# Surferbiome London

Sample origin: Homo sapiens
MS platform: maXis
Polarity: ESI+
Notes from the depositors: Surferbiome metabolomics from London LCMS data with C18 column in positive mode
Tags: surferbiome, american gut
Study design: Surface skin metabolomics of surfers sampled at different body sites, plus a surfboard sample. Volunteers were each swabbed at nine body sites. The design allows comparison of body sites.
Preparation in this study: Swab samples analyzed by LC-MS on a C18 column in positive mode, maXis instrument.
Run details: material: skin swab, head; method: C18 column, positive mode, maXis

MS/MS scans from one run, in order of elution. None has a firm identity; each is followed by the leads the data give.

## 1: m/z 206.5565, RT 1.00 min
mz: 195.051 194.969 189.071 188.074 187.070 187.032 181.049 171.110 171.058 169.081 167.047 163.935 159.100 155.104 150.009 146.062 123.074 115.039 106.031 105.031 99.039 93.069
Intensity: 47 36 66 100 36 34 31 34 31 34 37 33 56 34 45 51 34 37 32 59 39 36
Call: Formula: undetermined. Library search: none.

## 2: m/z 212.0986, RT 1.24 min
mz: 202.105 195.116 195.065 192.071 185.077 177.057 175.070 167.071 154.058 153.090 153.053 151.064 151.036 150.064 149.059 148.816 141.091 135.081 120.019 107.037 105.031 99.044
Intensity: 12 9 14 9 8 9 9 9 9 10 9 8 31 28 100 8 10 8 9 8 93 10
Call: By mass alone: 99.044 C5H7O2+. Formula: undetermined. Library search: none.

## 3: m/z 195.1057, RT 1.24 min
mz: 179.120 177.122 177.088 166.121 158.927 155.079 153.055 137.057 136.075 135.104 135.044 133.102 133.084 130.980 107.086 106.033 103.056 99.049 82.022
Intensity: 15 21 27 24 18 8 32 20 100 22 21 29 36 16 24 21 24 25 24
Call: Formula: undetermined. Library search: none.

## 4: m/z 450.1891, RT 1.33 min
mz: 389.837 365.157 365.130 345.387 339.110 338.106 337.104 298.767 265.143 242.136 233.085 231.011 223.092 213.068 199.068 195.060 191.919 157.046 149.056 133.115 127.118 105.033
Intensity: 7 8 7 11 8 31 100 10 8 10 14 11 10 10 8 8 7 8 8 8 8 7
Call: Tentative composition C24H29NNaO6+. Estimated probability 0.54.
Peaks:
  105.033 C7H5O+
  149.056 C7H10NaO2+
  157.046 C5H10NaO4+
  265.143 C15H21O4+

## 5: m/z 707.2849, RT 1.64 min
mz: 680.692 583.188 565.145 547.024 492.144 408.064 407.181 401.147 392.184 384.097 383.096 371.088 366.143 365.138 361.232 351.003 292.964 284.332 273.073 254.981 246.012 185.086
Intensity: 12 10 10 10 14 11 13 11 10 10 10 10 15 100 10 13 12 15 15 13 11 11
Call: Formula: undetermined. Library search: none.

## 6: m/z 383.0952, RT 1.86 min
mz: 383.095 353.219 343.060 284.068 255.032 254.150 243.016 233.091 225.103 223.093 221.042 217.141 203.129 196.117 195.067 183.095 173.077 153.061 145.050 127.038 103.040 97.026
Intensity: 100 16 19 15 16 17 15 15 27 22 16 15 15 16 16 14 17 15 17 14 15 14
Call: Tentative composition C15H20NaO10+. This ion alone may not settle the call.

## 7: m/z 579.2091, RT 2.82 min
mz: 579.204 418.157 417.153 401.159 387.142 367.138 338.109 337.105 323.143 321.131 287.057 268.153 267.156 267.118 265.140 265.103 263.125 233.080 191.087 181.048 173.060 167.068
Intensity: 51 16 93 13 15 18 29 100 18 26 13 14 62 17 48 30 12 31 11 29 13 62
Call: Mass differences fit C6H10O5 to 417.153. Formula: undetermined. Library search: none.

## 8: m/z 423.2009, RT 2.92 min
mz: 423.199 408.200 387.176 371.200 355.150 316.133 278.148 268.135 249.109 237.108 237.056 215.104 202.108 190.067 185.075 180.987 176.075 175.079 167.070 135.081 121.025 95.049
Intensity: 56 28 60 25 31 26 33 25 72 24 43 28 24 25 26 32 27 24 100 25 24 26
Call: Tentative composition C22H31O8+. A better scan would help confirm this. Some main peaks are unassigned, so the spectrum may be mixed.

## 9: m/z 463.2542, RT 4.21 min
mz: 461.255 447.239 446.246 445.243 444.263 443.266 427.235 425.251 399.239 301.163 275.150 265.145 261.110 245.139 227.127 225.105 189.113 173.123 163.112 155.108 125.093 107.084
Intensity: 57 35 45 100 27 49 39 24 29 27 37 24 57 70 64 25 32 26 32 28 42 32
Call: Tentative composition C22H39O10+.

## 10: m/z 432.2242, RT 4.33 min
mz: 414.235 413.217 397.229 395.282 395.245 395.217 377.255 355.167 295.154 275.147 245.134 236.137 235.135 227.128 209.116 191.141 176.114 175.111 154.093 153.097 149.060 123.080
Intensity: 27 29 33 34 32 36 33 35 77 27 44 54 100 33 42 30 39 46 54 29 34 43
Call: Tentative composition C20H34NO9+. A better scan would help confirm this.

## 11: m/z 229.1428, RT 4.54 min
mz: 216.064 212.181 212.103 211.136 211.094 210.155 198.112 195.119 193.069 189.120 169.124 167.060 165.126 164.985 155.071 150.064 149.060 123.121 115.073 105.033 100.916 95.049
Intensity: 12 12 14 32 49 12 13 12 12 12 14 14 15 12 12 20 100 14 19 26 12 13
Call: Tentative composition C12H21O4+. A better scan would help confirm this. Some main peaks are unassigned, so the spectrum may be mixed.

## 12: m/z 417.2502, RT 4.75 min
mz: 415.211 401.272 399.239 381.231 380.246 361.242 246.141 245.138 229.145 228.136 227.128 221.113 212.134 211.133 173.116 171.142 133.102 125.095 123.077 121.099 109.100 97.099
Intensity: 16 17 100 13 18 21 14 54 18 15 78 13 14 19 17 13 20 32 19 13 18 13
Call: Tentative composition C21H37O8+. A better scan would help confirm this.

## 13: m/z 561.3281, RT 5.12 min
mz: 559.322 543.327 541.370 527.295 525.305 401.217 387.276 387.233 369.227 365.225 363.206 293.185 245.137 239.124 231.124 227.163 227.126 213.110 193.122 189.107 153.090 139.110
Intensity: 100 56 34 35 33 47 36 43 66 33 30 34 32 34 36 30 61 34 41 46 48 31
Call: Tentative composition C28H49O11+. A better scan would help confirm this. Some main peaks are unassigned, so the spectrum may be mixed.

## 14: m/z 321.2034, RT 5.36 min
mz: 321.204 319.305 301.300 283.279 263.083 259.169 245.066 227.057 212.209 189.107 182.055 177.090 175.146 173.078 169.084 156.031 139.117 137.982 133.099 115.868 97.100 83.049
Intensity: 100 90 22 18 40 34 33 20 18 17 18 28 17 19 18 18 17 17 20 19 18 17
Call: By mass alone: 97.100 C7H13+. Formula: undetermined. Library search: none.

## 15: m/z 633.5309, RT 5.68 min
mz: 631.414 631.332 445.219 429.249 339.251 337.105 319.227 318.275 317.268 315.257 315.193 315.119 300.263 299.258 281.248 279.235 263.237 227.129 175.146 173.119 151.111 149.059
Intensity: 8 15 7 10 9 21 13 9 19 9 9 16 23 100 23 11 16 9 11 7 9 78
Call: Tentative composition C36H73O8+. This spectrum alone may not be enough to confirm it. Estimated probability 0.54.
Peaks:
  149.059 C9H9O2+
  151.111 C10H15O+
  263.237 C18H31O+
  299.258 C18H35O3+
  317.268 C18H37O4+
  319.227 C20H31O3+
  339.251 C20H35O4+

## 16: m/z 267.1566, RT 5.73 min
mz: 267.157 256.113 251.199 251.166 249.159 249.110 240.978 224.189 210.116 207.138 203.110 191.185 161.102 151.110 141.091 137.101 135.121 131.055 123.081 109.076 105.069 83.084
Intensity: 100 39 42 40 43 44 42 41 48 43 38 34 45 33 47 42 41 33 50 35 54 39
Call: Tentative composition C13H24NaO4+. This ion alone may not settle the call. Some main peaks are unassigned, so the spectrum may be mixed.

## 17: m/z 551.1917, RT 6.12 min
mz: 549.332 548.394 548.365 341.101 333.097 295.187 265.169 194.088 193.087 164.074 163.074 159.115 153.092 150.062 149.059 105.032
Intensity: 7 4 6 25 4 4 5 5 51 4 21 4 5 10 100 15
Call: Tentative composition C30H31O10+. This ion alone may not settle the call. Estimated probability 0.59.
Peaks:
  149.059 C9H9O2+
  159.115 C12H15+
  163.074 C10H11O2+
  333.097 C17H17O7+
  341.101 C19H17O6+

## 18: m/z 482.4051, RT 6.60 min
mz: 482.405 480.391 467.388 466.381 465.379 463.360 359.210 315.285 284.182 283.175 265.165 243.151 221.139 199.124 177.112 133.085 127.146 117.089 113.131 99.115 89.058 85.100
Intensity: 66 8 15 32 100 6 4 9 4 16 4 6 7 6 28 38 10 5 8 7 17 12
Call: Ion C25H56NO7+, likely [M+NH4]+ of C25H52O7; structure open. Estimated probability 0.86.
Peaks:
  85.100 C6H13+
  113.131 C8H17+
  265.165 C12H25O6+
  283.175 C12H27O7+
  465.379 C25H53O7+
  482.405 precursor
Candidates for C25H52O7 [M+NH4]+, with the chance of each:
  CCCCCCCCCCCCCOCCOCCOCCOCCOCCOCCO 0.17
  CC(C)CCCCCCCCCCOCCOCCOCCOCCOCCOCCO 0.15
  none of these 0.68

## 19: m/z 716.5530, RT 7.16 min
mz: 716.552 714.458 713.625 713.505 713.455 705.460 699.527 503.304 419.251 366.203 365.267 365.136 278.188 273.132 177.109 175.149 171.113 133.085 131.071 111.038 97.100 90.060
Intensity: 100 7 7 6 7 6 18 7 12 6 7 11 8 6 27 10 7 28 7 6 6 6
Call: Tentative composition C36H78NO12+.

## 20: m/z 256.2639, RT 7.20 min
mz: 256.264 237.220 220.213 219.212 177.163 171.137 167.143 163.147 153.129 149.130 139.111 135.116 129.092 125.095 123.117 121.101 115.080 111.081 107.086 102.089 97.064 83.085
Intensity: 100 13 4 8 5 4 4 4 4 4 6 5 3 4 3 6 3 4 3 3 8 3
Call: By mass alone: 83.085 C6H11+. Formula: undetermined. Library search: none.

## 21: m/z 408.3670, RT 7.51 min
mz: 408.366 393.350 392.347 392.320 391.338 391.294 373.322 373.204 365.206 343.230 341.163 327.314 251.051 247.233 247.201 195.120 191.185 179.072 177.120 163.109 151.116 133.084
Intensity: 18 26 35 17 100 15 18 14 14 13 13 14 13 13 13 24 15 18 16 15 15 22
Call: Tentative composition C22H50NO5+. A better scan would help confirm this. Some main peaks are unassigned, so the spectrum may be mixed.

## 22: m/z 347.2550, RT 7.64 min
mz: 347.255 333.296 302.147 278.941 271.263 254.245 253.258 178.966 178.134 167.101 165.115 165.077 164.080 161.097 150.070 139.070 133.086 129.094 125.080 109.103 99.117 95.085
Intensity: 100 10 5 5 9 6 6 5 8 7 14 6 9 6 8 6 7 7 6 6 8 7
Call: Tentative composition C20H36NaO3+. This ion alone may not settle the call.
